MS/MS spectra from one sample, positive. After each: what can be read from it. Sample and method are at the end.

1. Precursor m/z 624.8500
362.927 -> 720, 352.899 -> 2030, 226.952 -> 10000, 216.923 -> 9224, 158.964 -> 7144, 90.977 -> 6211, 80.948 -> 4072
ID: Likely inorganic or metal-containing ion. Observed at 8.0 min.

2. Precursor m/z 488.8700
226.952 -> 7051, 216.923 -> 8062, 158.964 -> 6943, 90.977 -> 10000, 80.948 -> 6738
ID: Likely inorganic or metal-containing ion. Observed at 6.8 min.

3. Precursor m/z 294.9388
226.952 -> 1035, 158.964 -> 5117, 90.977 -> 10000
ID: Likely inorganic or metal-containing ion. Observed at 6.6 min.

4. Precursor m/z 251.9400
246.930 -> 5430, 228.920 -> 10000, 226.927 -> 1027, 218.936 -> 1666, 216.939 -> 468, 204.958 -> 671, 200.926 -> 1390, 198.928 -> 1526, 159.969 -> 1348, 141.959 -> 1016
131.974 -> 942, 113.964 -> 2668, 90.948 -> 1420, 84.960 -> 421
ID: Likely inorganic or metal-containing ion. Observed at 8.1 min.

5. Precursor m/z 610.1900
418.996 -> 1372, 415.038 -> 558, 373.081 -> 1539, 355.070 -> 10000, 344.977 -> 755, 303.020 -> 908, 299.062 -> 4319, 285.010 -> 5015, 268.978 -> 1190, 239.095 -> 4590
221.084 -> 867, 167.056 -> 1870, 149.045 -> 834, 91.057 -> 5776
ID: Likely siloxane background ion. Observed at 7.6 min.

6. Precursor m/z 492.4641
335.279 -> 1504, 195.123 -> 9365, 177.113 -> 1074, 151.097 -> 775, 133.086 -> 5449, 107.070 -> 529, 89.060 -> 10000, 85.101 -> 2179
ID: Ion formula probably C28H62NO5+. Observed at 6.4 min.
Peak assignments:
  m/z 85.101 C6H13+
  m/z 107.070 C4H11O3+
  m/z 151.097 C6H15O4+
  m/z 195.123 C8H19O5+
  m/z 335.279 C18H39O5+ (C10H23N lost)
Chance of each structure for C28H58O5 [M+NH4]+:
  0.27 1-[2-[2-[2-(2-decoxyethoxy)ethoxy]ethoxy]ethoxy]decane, CCCCCCCCCCOCCOCCOCCOCCOCCCCCCCCCC
  0.73 not listed

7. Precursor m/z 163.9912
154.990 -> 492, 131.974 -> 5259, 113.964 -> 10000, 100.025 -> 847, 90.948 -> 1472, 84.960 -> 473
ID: Likely inorganic or metal-containing ion. Observed at 8.1 min.

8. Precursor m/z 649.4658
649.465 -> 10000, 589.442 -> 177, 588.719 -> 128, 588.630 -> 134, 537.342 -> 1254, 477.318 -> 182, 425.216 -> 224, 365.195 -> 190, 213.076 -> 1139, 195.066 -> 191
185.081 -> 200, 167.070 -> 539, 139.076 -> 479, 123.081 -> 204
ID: Likely formula C36H66O8 ([M+Na]+, ion C36H66NaO8+). Observed at 6.6 min.
Peak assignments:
  m/z 123.081 C8H11O+
  m/z 139.076 C8H11O2+
  m/z 167.070 C9H11O3+
  m/z 185.081 C9H13O4+
  m/z 195.066 C10H11O4+
  m/z 213.076 C10H13O5+
  m/z 365.195 C18H30NaO6+
  m/z 425.216 C20H34NaO8+
  m/z 477.318 C26H46NaO6+ (C10H20O2 lost)
  m/z 537.342 C28H50NaO8+ (C8H16 lost)
  m/z 649.465 precursor

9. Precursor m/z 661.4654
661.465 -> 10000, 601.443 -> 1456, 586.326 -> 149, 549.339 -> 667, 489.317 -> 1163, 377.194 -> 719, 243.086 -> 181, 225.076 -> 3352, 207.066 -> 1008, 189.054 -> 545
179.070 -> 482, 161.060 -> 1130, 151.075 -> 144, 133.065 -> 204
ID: Ion formula probably C37H66NaO8+. Another ion of the same compound would help confirm this. Observed at 7.3 min.
Peak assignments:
  m/z 133.065 C9H9O+
  m/z 151.075 C9H11O2+
  m/z 161.060 C10H9O2+
  m/z 179.070 C10H11O3+
  m/z 189.054 C11H9O3+
  m/z 207.066 C11H11O4+
  m/z 225.076 C11H13O5+
  m/z 243.086 C11H15O6+
  m/z 377.194 C19H30NaO6+
  m/z 489.317 C27H46NaO6+ (C10H20O2 lost)
  m/z 549.339 C29H50NaO8+ (C8H16 lost)
  m/z 601.443 C35H62NaO6+ (C2H4O2 lost)
  m/z 661.465 precursor

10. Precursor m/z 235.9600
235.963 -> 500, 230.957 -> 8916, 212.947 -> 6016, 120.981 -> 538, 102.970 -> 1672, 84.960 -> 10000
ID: Likely inorganic or metal-containing ion. Observed at 8.1 min.

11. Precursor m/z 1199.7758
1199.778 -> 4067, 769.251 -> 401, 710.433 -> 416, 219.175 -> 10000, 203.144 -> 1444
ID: Tentatively Antioxidant 1010, CC(C)(C)c1cc(CCC(=O)OCC(COC(=O)CCc2cc(C(C)(C)C)c(O)c(C(C)(C)C)c2)(COC(=O)CCc2cc(C(C)(C)C)c(O)c(C(C)(C)C)c2)COC(=O)CCc2cc(C(C)(C)C)c(O)c(C(C)(C)C)c2)cc(C(C)(C)C)c1O (C73H108O12, [M+Na]+). Observed at 7.5 min.
Peak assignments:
  m/z 203.144 C14H19O+
  m/z 219.175 C15H23O+
  m/z 1199.778 precursor

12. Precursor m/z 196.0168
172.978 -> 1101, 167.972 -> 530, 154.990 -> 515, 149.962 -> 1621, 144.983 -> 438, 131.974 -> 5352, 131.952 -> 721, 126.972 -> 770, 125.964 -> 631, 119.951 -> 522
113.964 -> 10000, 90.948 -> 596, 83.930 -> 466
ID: Likely inorganic or metal-containing ion. Observed at 8.2 min.

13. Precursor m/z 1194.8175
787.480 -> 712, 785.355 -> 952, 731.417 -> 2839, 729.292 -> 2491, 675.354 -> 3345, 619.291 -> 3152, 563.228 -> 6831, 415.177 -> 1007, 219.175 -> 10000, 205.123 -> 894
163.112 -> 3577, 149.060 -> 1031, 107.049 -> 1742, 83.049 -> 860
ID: [M+NH4]+ of C73H108O12, probably Antioxidant 1010, CC(C)(C)c1cc(CCC(=O)OCC(COC(=O)CCc2cc(C(C)(C)C)c(O)c(C(C)(C)C)c2)(COC(=O)CCc2cc(C(C)(C)C)c(O)c(C(C)(C)C)c2)COC(=O)CCc2cc(C(C)(C)C)c(O)c(C(C)(C)C)c2)cc(C(C)(C)C)c1O. Observed at 7.5 min.
Peak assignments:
  m/z 83.049 C5H7O+
  m/z 107.049 C7H7O+ hydroxybenzyl
  m/z 149.060 C9H9O2+
  m/z 163.112 C11H15O+
  m/z 205.123 C13H17O2+
  m/z 219.175 C15H23O+
  m/z 415.177 C23H27O7+
  m/z 675.354 C40H51O9+
  m/z 729.292 C41H45O12+
  m/z 731.417 C44H59O9+
  m/z 785.355 C45H53O12+
  m/z 787.480 C48H67O9+
Chance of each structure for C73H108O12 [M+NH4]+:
  0.85 Antioxidant 1010, CC(C)(C)c1cc(CCC(=O)OCC(COC(=O)CCc2cc(C(C)(C)C)c(O)c(C(C)(C)C)c2)(COC(=O)CCc2cc(C(C)(C)C)c(O)c(C(C)(C)C)c2)COC(=O)CCc2cc(C(C)(C)C)c(O)c(C(C)(C)C)c2)cc(C(C)(C)C)c1O
  0.15 not listed

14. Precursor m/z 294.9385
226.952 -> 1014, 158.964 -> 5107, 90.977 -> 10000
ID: Likely inorganic or metal-containing ion. Observed at 7.1 min.

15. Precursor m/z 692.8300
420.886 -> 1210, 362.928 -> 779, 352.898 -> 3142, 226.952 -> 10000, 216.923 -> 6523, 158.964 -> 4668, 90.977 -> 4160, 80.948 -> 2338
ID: Likely inorganic or metal-containing ion. Observed at 8.1 min.

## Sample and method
Acquired on: Q-Exactive
Run details: run type: blank
Study: Pseudonitzschia Metabolomes
Tags: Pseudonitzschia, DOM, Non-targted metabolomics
